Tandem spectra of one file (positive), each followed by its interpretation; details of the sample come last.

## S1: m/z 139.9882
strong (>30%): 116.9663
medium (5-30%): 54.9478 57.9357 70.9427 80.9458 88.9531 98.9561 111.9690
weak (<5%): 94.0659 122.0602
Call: Reads as inorganic or metal-containing ion. Confidence 0.80. Elutes at 1039 s.

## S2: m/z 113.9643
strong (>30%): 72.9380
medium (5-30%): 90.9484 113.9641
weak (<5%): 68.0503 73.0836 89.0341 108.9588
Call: Likely iron adduct ion: FeC2H4NO+. Confidence 0.97. Elutes at 1040 s.

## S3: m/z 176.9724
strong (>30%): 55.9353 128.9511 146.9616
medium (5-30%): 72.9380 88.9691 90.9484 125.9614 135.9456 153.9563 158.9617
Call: Reads as inorganic or metal-containing ion. Confidence 0.80. Elutes at 1041 s.

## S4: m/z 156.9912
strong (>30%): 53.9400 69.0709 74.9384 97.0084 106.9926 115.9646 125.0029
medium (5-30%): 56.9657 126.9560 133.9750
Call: Reads as inorganic or metal-containing ion. Confidence 0.80. Elutes at 1043 s.

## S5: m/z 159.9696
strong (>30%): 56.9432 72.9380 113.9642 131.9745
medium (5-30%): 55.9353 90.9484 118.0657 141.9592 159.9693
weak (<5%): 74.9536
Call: Reads as inorganic or metal-containing ion. Confidence 0.80. Elutes at 1043 s.

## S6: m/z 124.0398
strong (>30%): 124.0397 [precursor]
medium (5-30%): 96.0449 [C5H6NO+ (loss of CO)] 112.0398
weak (<5%): 115.1486
Call: Ion formula probably C6H6NO2+. A better scan would help confirm this. Confidence 0.65. Elutes at 1043 s.
Ranked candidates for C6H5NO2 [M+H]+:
- 5-hydroxypyridine-2-carbaldehyde, O=Cc1ccc(O)cn1, p=0.06
- 3-hydroxypyridine-2-carbaldehyde, O=Cc1ncccc1O, p=0.03
- 4-oxo-1H-pyridine-2-carbaldehyde, O=Cc1cc(=O)cc[nH]1, p=0.03
- something else, p=0.88

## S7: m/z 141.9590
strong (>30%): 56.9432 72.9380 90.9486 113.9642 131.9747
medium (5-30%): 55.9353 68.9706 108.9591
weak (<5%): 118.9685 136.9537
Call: Reads as inorganic or metal-containing ion. Confidence 0.80. Elutes at 1046 s.

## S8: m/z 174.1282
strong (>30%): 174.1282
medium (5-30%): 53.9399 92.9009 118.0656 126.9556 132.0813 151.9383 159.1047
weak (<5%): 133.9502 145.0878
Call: Composition C12H16N+; not identified further. Elutes at 1048 s.

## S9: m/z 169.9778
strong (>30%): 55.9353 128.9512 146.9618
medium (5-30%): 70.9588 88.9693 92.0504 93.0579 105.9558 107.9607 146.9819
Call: Reads as inorganic or metal-containing ion. Confidence 0.80. Elutes at 1048 s.

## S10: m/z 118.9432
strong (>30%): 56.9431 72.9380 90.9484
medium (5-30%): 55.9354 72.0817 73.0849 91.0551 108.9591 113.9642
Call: Reads as inorganic or metal-containing ion. Confidence 0.80. Elutes at 1049 s.

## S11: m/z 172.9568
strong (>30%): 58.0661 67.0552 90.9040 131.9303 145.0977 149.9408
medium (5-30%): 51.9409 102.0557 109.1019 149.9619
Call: Reads as inorganic or metal-containing ion. Confidence 0.80. Elutes at 1051 s.

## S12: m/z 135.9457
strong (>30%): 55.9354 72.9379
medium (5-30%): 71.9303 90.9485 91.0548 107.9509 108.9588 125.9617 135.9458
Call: Reads as inorganic or metal-containing ion. Confidence 0.80. Elutes at 1055 s.

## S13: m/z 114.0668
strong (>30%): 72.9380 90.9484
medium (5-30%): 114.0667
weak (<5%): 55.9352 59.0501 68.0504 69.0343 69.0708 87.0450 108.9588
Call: Ion formula probably C4H8N3O+. Much of the strong signal is not assigned to this ion. Elutes at 1055 s.

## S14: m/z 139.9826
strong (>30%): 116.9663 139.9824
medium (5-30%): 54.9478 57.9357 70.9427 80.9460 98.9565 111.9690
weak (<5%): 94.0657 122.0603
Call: Reads as inorganic or metal-containing ion. Confidence 0.80. Elutes at 1056 s.

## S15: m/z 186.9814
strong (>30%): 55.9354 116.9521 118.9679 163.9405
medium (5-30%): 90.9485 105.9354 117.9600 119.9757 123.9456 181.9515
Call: Reads as inorganic or metal-containing ion. Confidence 0.80. Elutes at 1059 s.

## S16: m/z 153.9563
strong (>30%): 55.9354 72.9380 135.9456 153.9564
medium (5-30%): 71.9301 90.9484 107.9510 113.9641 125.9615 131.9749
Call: Reads as inorganic or metal-containing ion. Confidence 0.80. Elutes at 1063 s.

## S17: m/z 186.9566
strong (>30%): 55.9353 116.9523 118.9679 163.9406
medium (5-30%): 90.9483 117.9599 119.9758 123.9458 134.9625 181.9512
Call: Reads as inorganic or metal-containing ion. Confidence 0.80. Elutes at 1065 s.

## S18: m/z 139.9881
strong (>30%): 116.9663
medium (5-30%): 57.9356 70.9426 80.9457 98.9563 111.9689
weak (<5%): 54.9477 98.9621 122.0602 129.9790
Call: Reads as inorganic or metal-containing ion. Confidence 0.80. Elutes at 1065 s.

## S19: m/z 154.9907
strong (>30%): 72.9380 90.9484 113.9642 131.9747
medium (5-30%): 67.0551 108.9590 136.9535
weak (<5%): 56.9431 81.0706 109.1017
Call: Reads as inorganic or metal-containing ion. Confidence 0.80. Elutes at 1069 s.

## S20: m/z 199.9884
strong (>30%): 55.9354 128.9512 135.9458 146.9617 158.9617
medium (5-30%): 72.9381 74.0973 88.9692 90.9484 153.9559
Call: Reads as inorganic or metal-containing ion. Confidence 0.80. Elutes at 1069 s.

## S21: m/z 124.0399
strong (>30%): 112.0398 124.0398 [precursor]
medium (5-30%): 96.0451 [C5H6NO+ (loss of CO)]
weak (<5%): 109.0460
Call: Ion formula probably C6H6NO2+. A better scan would help confirm this. Confidence 0.58. Elutes at 1069 s.

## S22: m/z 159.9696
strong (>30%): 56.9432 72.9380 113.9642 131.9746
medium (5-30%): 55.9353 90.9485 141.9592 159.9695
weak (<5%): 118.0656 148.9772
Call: Reads as inorganic or metal-containing ion. Confidence 0.80. Elutes at 1071 s.

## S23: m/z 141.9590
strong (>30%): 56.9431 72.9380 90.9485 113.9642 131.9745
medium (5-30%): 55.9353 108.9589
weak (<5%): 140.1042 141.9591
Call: Reads as inorganic or metal-containing ion. Confidence 0.80. Elutes at 1072 s.

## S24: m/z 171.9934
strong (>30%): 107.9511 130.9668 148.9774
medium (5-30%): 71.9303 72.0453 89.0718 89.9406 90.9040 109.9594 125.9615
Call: Reads as inorganic or metal-containing ion. Confidence 0.80. Elutes at 1073 s.

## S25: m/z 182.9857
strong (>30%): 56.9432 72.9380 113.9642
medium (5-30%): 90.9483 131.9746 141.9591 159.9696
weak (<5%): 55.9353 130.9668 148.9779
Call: Reads as inorganic or metal-containing ion. Confidence 0.80. Elutes at 1075 s.

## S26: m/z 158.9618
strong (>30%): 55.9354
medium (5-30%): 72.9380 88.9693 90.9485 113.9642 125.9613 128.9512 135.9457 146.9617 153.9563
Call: Reads as inorganic or metal-containing ion. Confidence 0.80. Elutes at 1077 s.

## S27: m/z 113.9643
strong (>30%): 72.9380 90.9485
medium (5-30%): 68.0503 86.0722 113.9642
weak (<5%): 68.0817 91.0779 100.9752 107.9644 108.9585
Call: Likely iron adduct ion: FeC2H4NO+. Confidence 0.97. Elutes at 1078 s.

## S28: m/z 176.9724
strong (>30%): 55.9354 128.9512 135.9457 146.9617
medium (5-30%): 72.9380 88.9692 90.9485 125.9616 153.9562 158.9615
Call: Reads as inorganic or metal-containing ion. Confidence 0.80. Elutes at 1079 s.

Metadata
Species: Mus musculus domesticus
Instrument: Q Exactive
Material: serum
Title: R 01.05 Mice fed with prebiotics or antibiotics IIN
